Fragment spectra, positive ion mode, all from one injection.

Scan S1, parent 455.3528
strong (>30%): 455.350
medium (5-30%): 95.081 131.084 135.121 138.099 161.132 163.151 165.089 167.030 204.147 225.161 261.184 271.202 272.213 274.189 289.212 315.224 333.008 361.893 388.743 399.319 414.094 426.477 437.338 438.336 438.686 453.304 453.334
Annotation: Composition C30H47O3+; not identified further. Much of the strong signal is not assigned to this ion. RT 465 s.

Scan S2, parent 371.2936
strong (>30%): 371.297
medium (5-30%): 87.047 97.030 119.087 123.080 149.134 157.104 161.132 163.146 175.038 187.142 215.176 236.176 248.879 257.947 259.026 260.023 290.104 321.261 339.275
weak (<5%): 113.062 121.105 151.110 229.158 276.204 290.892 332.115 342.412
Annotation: Ion formula probably C25H39O2+. RT 467 s.

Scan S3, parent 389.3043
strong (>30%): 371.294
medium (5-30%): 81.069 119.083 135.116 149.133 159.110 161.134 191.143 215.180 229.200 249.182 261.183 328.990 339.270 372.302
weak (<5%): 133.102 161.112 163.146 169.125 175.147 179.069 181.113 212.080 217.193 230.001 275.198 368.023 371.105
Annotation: Likely Methyl Deoxycholate, COC(=O)CCC(C)C1CCC2C3CCC4CC(O)CCC4(C)C3CC(O)C12C or a close isomer (C25H42O4, [M+H-H2O]+). Class: Steroids and steroid derivatives. (p = 0.72). RT 467 s.
Candidates, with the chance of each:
  Methyl Deoxycholate, COC(=O)CCC(C)C1CCC2C3CCC4CC(O)CCC4(C)C3CC(O)C12C as [M+H-H2O]+ (0.07)
  COC(=O)CCC(C)C1CCC2C3CCC4C=CCCC4(C)C3CC(O)C12C as [M+H]+ (0.07)
  not listed (0.86)
Fragment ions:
  81.069 C6H9+
  133.102 C10H13+
  135.116 C10H15+
  149.133 C11H17+
  161.134 C12H17+
  175.147 C13H19+
  191.143 C13H19O+ (loss of C12H22O2)
  215.180 C16H23+ (loss of C9H18O3)
  339.270 C24H35O+ (loss of CH6O2)
  371.294 C25H39O2+ (loss of H2O)
  372.302 C25H40O2+•

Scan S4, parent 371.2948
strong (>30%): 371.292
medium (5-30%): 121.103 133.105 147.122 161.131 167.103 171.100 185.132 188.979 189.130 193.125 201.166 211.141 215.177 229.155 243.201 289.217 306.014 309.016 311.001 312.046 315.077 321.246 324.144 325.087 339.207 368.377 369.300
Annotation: Ion formula probably C25H39O2+. RT 468 s.

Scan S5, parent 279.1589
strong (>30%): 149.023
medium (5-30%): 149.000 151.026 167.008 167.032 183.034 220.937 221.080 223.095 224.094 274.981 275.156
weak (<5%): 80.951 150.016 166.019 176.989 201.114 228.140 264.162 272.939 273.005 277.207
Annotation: Ion C16H23O4+, likely [M+H]+ of C16H22O4; structure open. Class: Benzene and substituted derivatives. (p = 0.87). RT 468 s.
Fragment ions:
  149.023 C8H5O3+ (loss of C8H18O)
  221.080 C12H13O4+ (loss of C4H10)
  223.095 C12H15O4+ (loss of C4H8)

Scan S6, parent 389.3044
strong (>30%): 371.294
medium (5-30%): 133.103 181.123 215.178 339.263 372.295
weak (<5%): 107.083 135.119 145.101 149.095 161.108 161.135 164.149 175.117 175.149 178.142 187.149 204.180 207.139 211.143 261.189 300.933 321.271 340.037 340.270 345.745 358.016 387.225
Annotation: Ion C25H41O3+, likely [M+H]+ of C25H40O3; structure open. (p = 0.86). RT 470 s.
Fragment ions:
  175.149 C13H19+
  181.123 C11H17O2+
  187.149 C14H19+
  215.178 C16H23+ (loss of C9H18O3)
  371.294 C25H39O2+ (loss of H2O)

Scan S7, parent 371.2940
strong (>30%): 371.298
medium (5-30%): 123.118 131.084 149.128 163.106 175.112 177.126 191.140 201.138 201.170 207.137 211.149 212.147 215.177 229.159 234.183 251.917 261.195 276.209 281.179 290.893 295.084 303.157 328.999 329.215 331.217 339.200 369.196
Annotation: Ion formula probably C25H39O2+. A better scan would help confirm this. Much of the strong signal is not assigned to this ion. RT 470 s.

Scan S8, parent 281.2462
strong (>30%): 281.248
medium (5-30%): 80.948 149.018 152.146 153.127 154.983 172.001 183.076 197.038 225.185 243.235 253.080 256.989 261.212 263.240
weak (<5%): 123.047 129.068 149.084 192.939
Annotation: Ion formula probably C18H33O2+. A better scan would help confirm this. RT 479 s.

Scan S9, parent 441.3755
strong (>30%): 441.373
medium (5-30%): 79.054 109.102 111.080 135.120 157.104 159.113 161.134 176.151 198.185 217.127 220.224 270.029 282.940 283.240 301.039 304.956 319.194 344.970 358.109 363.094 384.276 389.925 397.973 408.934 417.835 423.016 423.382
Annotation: Ion formula probably C30H49O2+. A better scan would help confirm this. Much of the strong signal is not assigned to this ion. RT 485 s.

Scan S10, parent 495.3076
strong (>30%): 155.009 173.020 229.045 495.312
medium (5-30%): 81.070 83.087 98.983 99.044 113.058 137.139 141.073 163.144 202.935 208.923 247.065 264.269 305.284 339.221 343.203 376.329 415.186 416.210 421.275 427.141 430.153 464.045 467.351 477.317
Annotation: Composition C24H48O8P+; not identified further. A better scan would help confirm this. RT 490 s.

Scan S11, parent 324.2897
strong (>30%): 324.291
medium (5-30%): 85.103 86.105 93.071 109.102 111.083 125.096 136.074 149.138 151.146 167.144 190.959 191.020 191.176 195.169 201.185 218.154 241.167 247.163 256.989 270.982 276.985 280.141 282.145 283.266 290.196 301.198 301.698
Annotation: Ion formula probably C20H38NO2+. RT 493 s.

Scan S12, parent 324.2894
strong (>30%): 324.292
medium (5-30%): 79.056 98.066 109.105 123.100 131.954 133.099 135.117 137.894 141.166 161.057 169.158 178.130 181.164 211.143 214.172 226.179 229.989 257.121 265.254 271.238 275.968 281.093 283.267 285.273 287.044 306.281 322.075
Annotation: Ion formula probably C20H38NO2+. RT 494 s.

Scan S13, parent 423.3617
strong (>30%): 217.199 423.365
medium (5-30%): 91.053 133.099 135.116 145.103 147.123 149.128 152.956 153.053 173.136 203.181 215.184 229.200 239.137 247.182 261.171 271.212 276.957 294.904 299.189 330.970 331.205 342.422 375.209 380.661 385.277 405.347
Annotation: Ion formula probably C30H47O+. RT 497 s.

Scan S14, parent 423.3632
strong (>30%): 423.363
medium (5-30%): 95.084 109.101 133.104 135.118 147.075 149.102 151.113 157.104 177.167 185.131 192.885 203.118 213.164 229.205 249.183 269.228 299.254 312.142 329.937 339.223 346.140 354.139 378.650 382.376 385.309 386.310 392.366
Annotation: Ion formula probably C30H47O+. RT 497 s.

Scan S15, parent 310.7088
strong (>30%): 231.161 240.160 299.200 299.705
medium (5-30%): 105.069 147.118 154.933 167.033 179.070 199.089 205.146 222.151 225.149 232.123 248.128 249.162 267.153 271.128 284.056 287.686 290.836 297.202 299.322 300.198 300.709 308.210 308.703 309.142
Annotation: No annotation. RT 498 s.

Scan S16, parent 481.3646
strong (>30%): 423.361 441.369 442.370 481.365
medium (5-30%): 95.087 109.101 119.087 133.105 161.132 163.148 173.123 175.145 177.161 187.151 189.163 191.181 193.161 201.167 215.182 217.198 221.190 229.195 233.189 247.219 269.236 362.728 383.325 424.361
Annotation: Fragments with one fitting formula: 163.148 C12H19+, 119.087 C9H11+, 95.087 C7H11+. RT 499 s.

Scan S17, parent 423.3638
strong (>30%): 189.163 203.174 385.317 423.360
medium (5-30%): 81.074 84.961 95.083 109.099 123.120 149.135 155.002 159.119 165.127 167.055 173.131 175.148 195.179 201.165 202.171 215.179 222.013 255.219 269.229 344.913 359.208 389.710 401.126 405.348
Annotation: Ion formula probably C30H47O+. Much of the strong signal is not assigned to this ion. RT 500 s.

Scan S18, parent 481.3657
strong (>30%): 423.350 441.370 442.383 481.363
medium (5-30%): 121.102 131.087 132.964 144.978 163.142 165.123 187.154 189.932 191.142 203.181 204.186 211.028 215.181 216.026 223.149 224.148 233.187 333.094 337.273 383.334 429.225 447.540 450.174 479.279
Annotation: Composition C30H50NaO3+; not identified further. A better scan would help confirm this. RT 501 s.

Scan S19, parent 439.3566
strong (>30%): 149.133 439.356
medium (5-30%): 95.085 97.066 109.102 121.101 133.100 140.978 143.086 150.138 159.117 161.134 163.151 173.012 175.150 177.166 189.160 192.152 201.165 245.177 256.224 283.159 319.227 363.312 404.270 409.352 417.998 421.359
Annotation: Composition C30H47O2+; not identified further. Much of the strong signal is not assigned to this ion. RT 510 s.

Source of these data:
Sample origin: Mus musculus
Instrument: maXis
Study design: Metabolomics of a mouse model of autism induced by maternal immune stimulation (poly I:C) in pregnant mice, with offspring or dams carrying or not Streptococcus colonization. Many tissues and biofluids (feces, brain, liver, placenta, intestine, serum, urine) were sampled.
Material: cecum
Title: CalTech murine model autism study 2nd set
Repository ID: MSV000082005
